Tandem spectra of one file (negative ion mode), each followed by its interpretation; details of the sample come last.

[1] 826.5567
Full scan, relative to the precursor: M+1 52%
77.0450 / 39
238.0325 / 42 = C3H13NO9P-
262.0790 / 40
303.2319 / 100
766.5345 / 99 = C43H77NO8P- loss of C2H4O2
Call: Probably PE 38:4, C43H78NO8P, as [M+CH3COO]-. Observed at 17.4 min. Energy setting: 25.

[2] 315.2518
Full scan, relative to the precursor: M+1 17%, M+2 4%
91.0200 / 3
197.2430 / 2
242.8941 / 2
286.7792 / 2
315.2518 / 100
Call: Best ion formula, uncertain: C18H35O4-. Observed at 17.5 min. Energy setting: 25.

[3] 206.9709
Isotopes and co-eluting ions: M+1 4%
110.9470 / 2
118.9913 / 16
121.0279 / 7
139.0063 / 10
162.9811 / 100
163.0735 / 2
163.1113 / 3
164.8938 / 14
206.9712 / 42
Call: Likely inorganic or metal-containing ion. This scan alone may not settle the call. Observed at 17.5 min. Energy setting: 25.

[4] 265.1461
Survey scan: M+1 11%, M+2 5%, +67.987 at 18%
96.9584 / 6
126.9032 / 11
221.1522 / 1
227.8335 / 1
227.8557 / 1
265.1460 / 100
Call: Best ion formula, uncertain: C12H25O4S-. Observed at 17.5 min. Energy setting: 25.

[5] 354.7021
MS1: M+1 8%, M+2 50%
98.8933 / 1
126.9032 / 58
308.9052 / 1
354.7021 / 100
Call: Likely inorganic or metal-containing ion. This scan alone may not settle the call. Observed at 17.5 min. Energy setting: 25.

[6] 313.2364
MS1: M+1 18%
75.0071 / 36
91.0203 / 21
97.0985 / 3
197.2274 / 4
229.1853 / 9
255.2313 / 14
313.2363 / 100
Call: Best ion formula, uncertain: C18H33O4-. This scan alone may not settle the call. Observed at 17.5 min. Energy setting: 25.

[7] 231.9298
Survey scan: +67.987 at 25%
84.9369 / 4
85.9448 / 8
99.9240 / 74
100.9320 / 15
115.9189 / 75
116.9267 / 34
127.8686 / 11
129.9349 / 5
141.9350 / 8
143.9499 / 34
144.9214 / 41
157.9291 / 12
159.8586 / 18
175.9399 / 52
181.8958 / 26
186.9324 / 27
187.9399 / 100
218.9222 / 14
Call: Likely inorganic or metal-containing ion. Observed at 17.5 min. Energy setting: 25.

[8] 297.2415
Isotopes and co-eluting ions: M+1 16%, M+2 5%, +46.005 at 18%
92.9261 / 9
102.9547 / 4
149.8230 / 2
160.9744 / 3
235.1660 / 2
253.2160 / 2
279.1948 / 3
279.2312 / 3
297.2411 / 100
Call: Likely inorganic or metal-containing ion. Observed at 17.5 min. Energy setting: 25.

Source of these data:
Mass spectrometer: Thermo Q Exactive Plus Orbitrap
Preparation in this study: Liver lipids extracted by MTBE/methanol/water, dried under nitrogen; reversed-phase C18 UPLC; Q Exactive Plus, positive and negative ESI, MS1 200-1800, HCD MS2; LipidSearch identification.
Run type: pooled QC
Method: negative mode, reversed phase C18
This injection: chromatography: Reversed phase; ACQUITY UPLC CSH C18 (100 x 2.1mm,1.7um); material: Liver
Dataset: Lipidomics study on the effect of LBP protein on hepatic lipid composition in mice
